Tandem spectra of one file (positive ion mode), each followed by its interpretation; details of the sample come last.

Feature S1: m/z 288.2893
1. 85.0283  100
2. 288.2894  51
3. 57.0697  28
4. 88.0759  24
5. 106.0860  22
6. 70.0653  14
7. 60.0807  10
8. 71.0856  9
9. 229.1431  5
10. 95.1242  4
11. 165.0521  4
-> The ion is C17H38NO2+. The spectrum may be mixed. tR 55 s. Collision energy 50.

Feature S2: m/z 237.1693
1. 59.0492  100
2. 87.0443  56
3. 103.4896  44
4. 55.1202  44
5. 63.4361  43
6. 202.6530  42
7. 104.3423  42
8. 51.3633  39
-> C11H25O5+; most likely C11H24O5 as [M+H]+. No structure assigned. Some main peaks are unassigned, so the spectrum may be mixed. tR 55 s. Collision energy 50.

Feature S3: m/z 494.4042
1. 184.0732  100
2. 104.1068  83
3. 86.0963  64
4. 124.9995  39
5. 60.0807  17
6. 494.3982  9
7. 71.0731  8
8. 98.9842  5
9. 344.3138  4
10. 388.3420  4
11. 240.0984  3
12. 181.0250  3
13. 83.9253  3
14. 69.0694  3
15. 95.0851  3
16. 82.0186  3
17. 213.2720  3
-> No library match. Formula: undetermined. The spectrum may be mixed. tR 56 s. Collision energy 50.

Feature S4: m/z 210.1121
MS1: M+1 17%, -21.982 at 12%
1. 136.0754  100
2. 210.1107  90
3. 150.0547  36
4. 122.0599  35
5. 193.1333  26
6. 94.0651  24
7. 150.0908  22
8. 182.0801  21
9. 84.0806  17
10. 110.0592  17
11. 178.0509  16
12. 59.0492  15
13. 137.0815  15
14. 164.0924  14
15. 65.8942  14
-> C11H16NO3+; most likely C11H15NO3 as [M+H]+. No structure assigned. tR 55 s. Collision energy 50.
Assigned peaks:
59.0492 C3H7O+
84.0806 C5H10N+
94.0651 C6H8N+
110.0592 C6H8NO+
122.0599 C7H8NO+
136.0754 C8H10NO+
150.0547 C8H8NO2+
150.0908 C9H12NO+
182.0801 C9H12NO3+
210.1107 precursor

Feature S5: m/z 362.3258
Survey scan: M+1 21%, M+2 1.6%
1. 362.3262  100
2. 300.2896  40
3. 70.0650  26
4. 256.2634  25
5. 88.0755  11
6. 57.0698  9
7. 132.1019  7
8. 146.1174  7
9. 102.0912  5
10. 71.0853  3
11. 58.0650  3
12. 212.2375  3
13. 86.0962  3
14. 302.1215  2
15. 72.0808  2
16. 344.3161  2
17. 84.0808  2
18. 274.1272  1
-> [M+H]+ of C20H43NO4; a weak lead is CCCCCCCCCCCCN(CCOCCO)CCOCCO or something close to it. tR 54 s. Collision energy 50.
Assigned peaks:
57.0698 C4H9+
58.0650 C3H8N+
70.0650 C4H8N+
71.0853 C5H11+
72.0808 C4H10N+
86.0962 C5H12N+
88.0755 C4H10NO+
102.0912 C5H12NO+
132.1019 C6H14NO2+
146.1174 C7H16NO2+
212.2375 C14H30N+
256.2634 C16H34NO+
300.2896 C18H38NO2+
344.3161 C20H42NO3+
362.3262 precursor
Ranked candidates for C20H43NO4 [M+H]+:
CCCCCCCCCCCCN(CCOCCO)CCOCCO 0.55
none of these 0.45

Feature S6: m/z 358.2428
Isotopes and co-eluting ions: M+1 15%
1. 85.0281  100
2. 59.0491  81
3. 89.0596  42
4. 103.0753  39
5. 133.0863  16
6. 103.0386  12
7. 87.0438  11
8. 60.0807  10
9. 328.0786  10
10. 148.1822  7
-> Tentatively COCCOCCOCCOCCOCCOCCOCCO (C15H32O8, [M+NH4]+). tR 55 s. Collision energy 50.
Assigned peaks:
59.0491 C3H7O+
85.0281 C4H5O2+
87.0438 C4H7O2+
89.0596 C4H9O2+
103.0386 C4H7O3+
103.0753 C5H11O2+
133.0863 C6H13O3+
Ranked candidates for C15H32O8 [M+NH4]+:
COCCOCCOCCOCCOCCOCCOCCO 0.64
none of these 0.36

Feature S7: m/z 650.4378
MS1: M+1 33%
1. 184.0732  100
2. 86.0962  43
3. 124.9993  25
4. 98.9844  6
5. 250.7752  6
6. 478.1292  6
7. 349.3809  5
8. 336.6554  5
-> A weak lead: PC 25:1;O, C33H65NO9P, [M]+. tR 56 s. Collision energy 50.
Assigned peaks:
86.0962 C5H12N+
98.9844 H4O4P+
124.9993 C2H6O4P+
184.0732 C5H15NO4P+

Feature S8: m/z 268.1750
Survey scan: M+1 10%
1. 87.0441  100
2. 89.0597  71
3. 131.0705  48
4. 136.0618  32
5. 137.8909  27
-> Tentative composition C11H26NO6+. tR 55 s. Collision energy 50.
Assigned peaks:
87.0441 C4H7O2+
89.0597 C4H9O2+
131.0705 C6H11O3+

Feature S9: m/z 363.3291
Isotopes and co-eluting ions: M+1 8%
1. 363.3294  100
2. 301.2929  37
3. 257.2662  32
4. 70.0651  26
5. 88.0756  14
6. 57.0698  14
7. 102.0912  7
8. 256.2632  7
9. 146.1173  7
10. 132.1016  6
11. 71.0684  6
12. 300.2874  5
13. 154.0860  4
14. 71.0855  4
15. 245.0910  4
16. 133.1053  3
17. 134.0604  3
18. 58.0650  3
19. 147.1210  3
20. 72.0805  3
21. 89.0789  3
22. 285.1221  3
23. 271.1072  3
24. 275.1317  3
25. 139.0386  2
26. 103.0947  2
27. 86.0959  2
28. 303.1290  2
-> C20H44NO4+; most likely C20H43NO4 as [M+H]+. No structure assigned. The selected precursor is its M+1 isotope peak. tR 55 s. Collision energy 50.

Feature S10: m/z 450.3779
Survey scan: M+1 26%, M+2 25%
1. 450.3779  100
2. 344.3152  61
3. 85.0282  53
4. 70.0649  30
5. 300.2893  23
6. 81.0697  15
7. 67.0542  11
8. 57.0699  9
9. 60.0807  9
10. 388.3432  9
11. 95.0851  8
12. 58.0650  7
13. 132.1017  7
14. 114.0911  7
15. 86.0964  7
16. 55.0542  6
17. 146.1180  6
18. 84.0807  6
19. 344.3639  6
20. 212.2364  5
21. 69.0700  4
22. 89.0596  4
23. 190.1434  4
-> Tentative composition C24H52NO6+. tR 55 s. Collision energy 50.
Assigned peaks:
55.0542 C4H7+
57.0699 C4H9+
58.0650 C3H8N+
60.0807 C3H10N+
67.0542 C5H7+
69.0700 C5H9+
70.0649 C4H8N+
81.0697 C6H9+
84.0807 C5H10N+
85.0282 C4H5O2+
86.0964 C5H12N+
95.0851 C7H11+
114.0911 C6H12NO+
132.1017 C6H14NO2+
146.1180 C7H16NO2+
190.1434 C9H20NO3+
212.2364 C14H30N+
300.2893 C18H38NO2+
344.3152 C20H42NO3+
450.3779 precursor
Ranked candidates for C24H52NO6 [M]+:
CCCCCCCCCCCC[N+](CCOCCO)(CCOCCO)CCOCCO (in silico) 0.14
none of these 0.86

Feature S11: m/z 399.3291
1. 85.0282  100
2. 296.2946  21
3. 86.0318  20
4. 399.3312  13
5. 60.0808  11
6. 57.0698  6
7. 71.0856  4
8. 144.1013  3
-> The ion is C23H44NO4+. The selected precursor is its M+1 isotope peak. tR 55 s. Collision energy 50.

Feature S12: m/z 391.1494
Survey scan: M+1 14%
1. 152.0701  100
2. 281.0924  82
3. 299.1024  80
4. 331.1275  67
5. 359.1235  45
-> C19H23N2O7+; most likely C19H22N2O7 as [M+H]+. No structure assigned. tR 56 s. Collision energy 50.
Assigned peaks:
152.0701 C8H10NO2+
281.0924 C16H13N2O3+
299.1024 C16H15N2O4+
331.1275 C17H19N2O5+
359.1235 C18H19N2O6+

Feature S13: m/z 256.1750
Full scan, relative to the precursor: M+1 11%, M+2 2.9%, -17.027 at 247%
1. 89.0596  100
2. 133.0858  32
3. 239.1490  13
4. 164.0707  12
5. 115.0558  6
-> Tentatively pentaethylene glycol, OCCOCCOCCOCCOCCO (C10H22O6, [M+NH4]+). tR 56 s. Collision energy 50.
Assigned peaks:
89.0596 C4H9O2+
133.0858 C6H13O3+
239.1490 C10H23O6+
Ranked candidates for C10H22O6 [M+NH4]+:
pentaethylene glycol, OCCOCCOCCOCCOCCO 0.59
none of these 0.41

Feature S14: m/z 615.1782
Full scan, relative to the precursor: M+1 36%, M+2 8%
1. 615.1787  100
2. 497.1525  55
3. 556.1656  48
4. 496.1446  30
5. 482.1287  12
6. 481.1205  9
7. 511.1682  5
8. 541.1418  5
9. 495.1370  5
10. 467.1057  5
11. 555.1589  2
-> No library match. Formula candidates: C27H32N2NaO13+ (98% of fragment height); C33H31N2O8S+ (98% of fragment height). Top candidate: [M+Na]+ of C27H32N2O13. Under C27H32N2NaO13+: assigned ions: 541.1418 C24H26N2NaO11+, 511.1682 C24H28N2NaO9+, 497.1525 C23H26N2NaO9+, 496.1446 C22H26NO12+, 495.1370 C23H24N2NaO9+, 482.1287 C21H24NO12+, 481.1205 C22H22N2NaO9+, 467.1057 C21H20N2NaO9+. tR 55 s. Collision energy 50.

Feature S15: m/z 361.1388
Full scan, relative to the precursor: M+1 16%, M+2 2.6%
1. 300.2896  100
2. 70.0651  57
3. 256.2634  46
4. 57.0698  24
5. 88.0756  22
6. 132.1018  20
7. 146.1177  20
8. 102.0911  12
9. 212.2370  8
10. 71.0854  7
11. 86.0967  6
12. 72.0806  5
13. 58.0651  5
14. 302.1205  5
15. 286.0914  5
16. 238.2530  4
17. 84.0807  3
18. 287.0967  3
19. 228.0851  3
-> Tentative composition C18H21N2O6+. This scan alone may not settle the call. tR 54 s. Collision energy 50.

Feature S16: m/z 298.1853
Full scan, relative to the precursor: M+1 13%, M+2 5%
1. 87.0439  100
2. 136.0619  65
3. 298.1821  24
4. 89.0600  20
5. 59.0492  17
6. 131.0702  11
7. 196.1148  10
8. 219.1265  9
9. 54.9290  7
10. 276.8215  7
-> C12H28NO7+; most likely C12H24O7 as [M+NH4]+. No structure assigned. tR 55 s. Collision energy 50.
Assigned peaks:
59.0492 C3H7O+
87.0439 C4H7O2+
89.0600 C4H9O2+
131.0702 C6H11O3+
Ranked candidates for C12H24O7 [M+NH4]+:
O=CCOCCOCCOCCOCCOCCO 0.07
1,4,7,10,13,16-hexaoxacyclooctadecan-2-ol, OC1COCCOCCOCCOCCOCCO1 0.05
none of these 0.88

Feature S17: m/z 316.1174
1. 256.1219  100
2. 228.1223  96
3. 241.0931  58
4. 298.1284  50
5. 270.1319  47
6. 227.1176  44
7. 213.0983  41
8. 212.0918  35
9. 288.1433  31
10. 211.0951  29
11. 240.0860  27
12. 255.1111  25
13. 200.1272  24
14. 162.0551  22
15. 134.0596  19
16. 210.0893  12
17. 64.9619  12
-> Tentative composition C17H18NO5+. Another ion of the same compound would help confirm this. The spectrum may be mixed. tR 54 s. Collision energy 50.

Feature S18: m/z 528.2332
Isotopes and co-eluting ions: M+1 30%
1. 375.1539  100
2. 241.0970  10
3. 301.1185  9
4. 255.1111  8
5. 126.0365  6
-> Tentative composition C27H34N3O8+. This scan alone may not settle the call. tR 54 s. Collision energy 50.
Assigned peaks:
241.0970 C14H13N2O2+
301.1185 C16H17N2O4+
375.1539 C19H23N2O6+

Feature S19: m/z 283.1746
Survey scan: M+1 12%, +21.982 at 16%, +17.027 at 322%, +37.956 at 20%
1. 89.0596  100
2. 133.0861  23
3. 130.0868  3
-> [M+H]+ of C12H26O7, probably Hexaethylene glycol, OCCOCCOCCOCCOCCOCCO. tR 56 s. Collision energy 50.
Assigned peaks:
89.0596 C4H9O2+ (piece *CCOCCO)
133.0861 C6H13O3+ (piece *CCOCCOCCO)
Ranked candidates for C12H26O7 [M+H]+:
Hexaethylene glycol, OCCOCCOCCOCCOCCOCCO 0.82
none of these 0.18

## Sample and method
Sample origin: Homo sapiens (uninfected)
MS platform: Thermo Orbitrap Exploris 240
Dose: 41 µM
Material: red blood cells
Health: uninfected
Time: 8 h
Run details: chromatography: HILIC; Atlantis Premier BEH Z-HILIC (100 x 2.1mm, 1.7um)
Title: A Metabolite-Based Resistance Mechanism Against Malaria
